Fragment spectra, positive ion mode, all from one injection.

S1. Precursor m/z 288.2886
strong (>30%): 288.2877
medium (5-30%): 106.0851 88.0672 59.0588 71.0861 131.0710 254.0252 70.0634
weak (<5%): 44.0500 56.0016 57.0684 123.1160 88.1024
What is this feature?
The ion is C17H38NO2+.

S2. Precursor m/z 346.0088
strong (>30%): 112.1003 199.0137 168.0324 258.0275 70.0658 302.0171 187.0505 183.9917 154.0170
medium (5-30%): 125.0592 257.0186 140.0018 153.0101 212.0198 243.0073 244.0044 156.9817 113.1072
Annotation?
Small ions: 113.1072 C6H13N2+, 70.0658 C4H8N+. Often a marker: 70.0658 (proline immonium); isomers are possible. No formula scored well. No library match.

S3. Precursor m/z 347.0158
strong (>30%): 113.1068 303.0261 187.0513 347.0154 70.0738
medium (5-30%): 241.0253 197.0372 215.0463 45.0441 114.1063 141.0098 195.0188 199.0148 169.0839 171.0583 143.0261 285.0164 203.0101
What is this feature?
Neutral losses: CO2 to 303.0261. Small ions: 113.1068 C6H13N2+. No formula scored well. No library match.

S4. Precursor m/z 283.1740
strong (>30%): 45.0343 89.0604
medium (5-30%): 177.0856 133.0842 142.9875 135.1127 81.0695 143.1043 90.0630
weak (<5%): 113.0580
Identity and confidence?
Tentatively Hexaethylene glycol, OCCOCCOCCOCCOCCOCCO (C12H26O7, [M+H]+). The call may need more than this one scan.
Structure candidates for C12H26O7 [M+H]+, most likely first: Hexaethylene glycol, OCCOCCOCCOCCOCCOCCO 0.57; something else 0.43
Peak assignments: 89.0604: C4H9O2+; 81.0695: C6H9+; 45.0343: C2H5O+

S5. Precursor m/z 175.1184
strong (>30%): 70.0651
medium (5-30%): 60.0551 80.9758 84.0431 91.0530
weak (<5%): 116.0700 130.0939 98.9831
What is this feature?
Likely Arginine, NC(N)=NCCCC(N)C(=O)O (C6H14N4O2, [M+H]+). Class: Carboxylic acids and derivatives.
Structure candidates for C6H14N4O2 [M+H]+, most likely first: Arginine, NC(N)=NCCCC(N)C(=O)O 0.87; something else 0.13
Peak assignments: 116.0700: C5H10NO2+ (*CCCC(N)C(=O)O); 70.0651: C4H8N+

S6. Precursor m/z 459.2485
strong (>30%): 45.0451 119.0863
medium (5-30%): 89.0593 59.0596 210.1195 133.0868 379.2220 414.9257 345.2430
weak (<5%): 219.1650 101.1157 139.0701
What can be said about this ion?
Small ions: 119.0863 C9H11+, 89.0593 C4H9O2+, 59.0596 C2H7N2+. Tentative formulas, best first: C25H35N2O6+ (score 0.25, explains 72%). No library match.

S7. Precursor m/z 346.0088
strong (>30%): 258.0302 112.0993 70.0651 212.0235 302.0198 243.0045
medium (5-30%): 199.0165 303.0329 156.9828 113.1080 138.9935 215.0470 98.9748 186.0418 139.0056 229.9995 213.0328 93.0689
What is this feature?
Neutral losses: CO2 to 302.0198. Small ions: 113.1080 C6H13N2+, 70.0651 C4H8N+. Often a marker: 70.0651 (proline immonium); isomers are possible. No formula scored well. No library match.

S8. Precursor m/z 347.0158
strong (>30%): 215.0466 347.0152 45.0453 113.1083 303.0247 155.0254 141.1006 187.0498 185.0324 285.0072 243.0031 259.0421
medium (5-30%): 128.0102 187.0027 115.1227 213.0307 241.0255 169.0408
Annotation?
Ion formula probably C12H7ClF3N4O3+. This scan alone may not settle the call.

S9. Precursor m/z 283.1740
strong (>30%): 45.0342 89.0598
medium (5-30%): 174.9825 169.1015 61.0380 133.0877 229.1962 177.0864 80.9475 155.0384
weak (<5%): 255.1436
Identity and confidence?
Small ions: 89.0598 C4H9O2+, 45.0342 C2H5O+. Often a marker: 89.0598 (polyethylene glycol unit); isomers are possible. Tentative formulas, best first: C12H27O7+ (score 0.45, explains 41%). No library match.

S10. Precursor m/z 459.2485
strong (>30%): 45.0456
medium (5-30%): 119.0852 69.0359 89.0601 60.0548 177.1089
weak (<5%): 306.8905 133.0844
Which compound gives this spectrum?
Ion formula probably C26H31N6O2+. The call may need more than this one scan.
Peak assignments: 119.0852: C9H11+

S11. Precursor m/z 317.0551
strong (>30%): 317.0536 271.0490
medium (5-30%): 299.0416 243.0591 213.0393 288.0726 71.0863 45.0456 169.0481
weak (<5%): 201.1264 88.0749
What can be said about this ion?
Neutral losses: CH2O2 to 271.0490. Small ions: 71.0863 C5H11+. Tentative formulas, best first: C10H13N4O6S+ (score 0.17, explains 66%). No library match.

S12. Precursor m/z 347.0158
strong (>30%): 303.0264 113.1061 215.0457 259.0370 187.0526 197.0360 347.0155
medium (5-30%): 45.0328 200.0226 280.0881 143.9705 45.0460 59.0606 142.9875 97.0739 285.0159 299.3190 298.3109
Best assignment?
[M+H]+ of C12H6ClF3N4O3; probably O=C(O)c1cnn(-c2nc3cc(OC(F)(F)F)c(Cl)cc3[nH]2)c1 or a near isomer.
Structure candidates for C12H6ClF3N4O3 [M+H]+, most likely first: O=C(O)c1cnn(-c2nc3cc(OC(F)(F)F)c(Cl)cc3[nH]2)c1 0.43; something else 0.57
Peak assignments: 347.0155: C12H7ClF3N4O3+ precursor; 303.0264: C11H7ClF3N4O+ (CO2 lost); 285.0159: C11H5ClF3N4+ (CH2O3 lost); 259.0370: C12H6FN3O3+•; 215.0457: C11H7N2O3+; 200.0226: C7H7ClN3O2+; 197.0360: C8H6FN2O3+; 187.0526: C10H6FN3+•; 45.0328: C2H5O+

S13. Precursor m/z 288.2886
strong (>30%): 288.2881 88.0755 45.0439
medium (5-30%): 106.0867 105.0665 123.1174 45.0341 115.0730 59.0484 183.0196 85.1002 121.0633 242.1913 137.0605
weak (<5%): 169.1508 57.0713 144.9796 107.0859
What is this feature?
The ion is C17H38NO2+.
Structure candidates for C17H34O2 [M+NH4]+, most likely first: FA 17:0, CCCCCCCCCCCCCCCCC(=O)O 0.30; Methyl hexadecanoate, CCCCCCCCCCCCCCCC(=O)OC 0.15; something else 0.55
Peak assignments: 288.2881: C17H38NO2+ precursor; 123.1174: C9H15+; 107.0859: C8H11+; 106.0867: C4H12NO2+; 88.0755: C4H10NO+; 85.1002: C6H13+; 59.0484: C3H7O+; 45.0341: C2H5O+

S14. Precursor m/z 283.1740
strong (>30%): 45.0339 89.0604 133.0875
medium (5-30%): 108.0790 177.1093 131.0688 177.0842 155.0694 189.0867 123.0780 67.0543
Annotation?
Ion formula probably C12H27O7+. The call may need more than this one scan.
Structure candidates for C12H26O7 [M+H]+, most likely first: Hexaethylene glycol, OCCOCCOCCOCCOCCOCCO 0.40; COCCOCCOCCOCCOCCOCO 0.06; something else 0.54
Peak assignments: 155.0694: C8H11O3+; 89.0604: C4H9O2+; 67.0543: C5H7+; 45.0339: C2H5O+

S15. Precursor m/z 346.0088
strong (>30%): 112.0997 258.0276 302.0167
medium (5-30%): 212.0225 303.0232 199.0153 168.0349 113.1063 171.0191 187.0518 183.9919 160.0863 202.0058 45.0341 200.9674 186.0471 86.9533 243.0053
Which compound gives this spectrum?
Small ions: 113.1063 C6H13N2+, 45.0341 C2H5O+. No formula scored well. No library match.

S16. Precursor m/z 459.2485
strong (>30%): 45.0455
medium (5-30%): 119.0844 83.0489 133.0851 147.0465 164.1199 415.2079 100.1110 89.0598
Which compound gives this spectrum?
Ion formula probably C26H31N6O2+. The call may need more than this one scan.
Peak assignments: 119.0844: C9H11+; 100.1110: C6H14N+; 83.0489: C5H7O+

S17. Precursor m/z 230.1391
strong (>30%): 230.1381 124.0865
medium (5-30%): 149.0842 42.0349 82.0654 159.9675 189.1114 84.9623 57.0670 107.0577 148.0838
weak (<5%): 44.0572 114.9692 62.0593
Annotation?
Ion formula probably C12H16N5+. The call may need more than this one scan.

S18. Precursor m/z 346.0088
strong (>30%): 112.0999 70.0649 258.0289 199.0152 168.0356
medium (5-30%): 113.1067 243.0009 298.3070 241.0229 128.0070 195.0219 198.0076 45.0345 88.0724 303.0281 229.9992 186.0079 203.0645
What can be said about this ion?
Small ions: 113.1067 C6H13N2+, 70.0649 C4H8N+, 45.0345 C2H5O+. Often a marker: 70.0649 (proline immonium); isomers are possible. No formula scored well. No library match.

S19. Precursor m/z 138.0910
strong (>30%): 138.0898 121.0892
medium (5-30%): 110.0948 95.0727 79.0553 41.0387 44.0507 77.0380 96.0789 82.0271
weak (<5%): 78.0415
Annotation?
The ion is C8H12NO+. This scan alone may not settle the call.
Structure candidates, most likely first: 2,4,6-Trimethylpyridine 1-oxide, Cc1cc(C)[n+]([O-])c(C)c1 as [M+H]+ 0.08; 1-hydroxy-3,4,5-trimethylpyridin-1-ium, Cc1c[n+](O)cc(C)c1C as [M]+ 0.07; 1-hydroxy-2,3,6-trimethylpyridin-1-ium, Cc1ccc(C)[n+](O)c1C as [M]+ 0.05; something else 0.80
Peak assignments: 138.0898: C8H12NO+ precursor; 121.0892: C8H11N+•; 77.0380: C6H5+ (C2H7NO lost); 41.0387: C3H5+ (C5H7NO lost)

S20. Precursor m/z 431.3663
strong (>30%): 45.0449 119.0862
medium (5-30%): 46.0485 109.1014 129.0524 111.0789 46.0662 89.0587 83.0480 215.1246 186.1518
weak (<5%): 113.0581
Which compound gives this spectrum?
Small ions: 119.0862 C9H11+, 109.1014 C8H13+, 89.0587 C4H9O2+. No formula scored well. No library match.

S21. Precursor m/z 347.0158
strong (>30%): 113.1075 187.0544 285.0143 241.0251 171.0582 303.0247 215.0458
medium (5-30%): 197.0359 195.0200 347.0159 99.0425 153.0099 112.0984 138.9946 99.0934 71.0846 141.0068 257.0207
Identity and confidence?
Ion formula probably C12H7ClF3N4O3+. This scan alone may not settle the call.

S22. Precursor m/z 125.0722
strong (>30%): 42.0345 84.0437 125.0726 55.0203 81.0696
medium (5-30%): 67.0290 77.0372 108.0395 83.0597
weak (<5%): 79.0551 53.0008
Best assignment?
Small ions: 84.0437 C4H6NO+, 83.0597 C4H7N2+, 81.0696 C6H9+, 67.0290 C3H3N2+, 42.0345 C2H4N+. Often a marker: 84.0437 (glutamate or glutamine fragment); isomers are possible. No formula scored well. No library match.

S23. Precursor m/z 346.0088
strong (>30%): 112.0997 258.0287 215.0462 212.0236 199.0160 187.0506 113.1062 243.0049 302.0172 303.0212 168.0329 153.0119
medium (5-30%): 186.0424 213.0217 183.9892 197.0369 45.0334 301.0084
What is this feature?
Small ions: 113.1062 C6H13N2+, 45.0334 C2H5O+. No formula scored well. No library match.

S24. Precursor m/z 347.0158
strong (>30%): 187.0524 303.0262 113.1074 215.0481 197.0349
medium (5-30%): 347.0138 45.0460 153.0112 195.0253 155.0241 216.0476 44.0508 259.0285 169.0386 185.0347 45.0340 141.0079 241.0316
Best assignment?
Neutral losses: CO2 to 303.0262. Small ions: 113.1074 C6H13N2+, 45.0340 C2H5O+. Tentative formulas, best first: C9H14N2NaO7P2+ (score 0.09, explains 79%). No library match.

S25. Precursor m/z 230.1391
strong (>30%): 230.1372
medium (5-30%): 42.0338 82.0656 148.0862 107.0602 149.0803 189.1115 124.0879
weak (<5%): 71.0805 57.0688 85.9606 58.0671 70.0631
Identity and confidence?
Small ions: 148.0862 C8H10N3+, 107.0602 C6H7N2+, 82.0656 C5H8N+, 57.0688 C4H9+, 42.0338 C2H4N+. Tentative formulas, best first: C12H16N5+ (score 0.18, explains 51%). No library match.

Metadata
Species: Homo sapiens
Instrument: 6545 Q-TOF LC/MS
Title: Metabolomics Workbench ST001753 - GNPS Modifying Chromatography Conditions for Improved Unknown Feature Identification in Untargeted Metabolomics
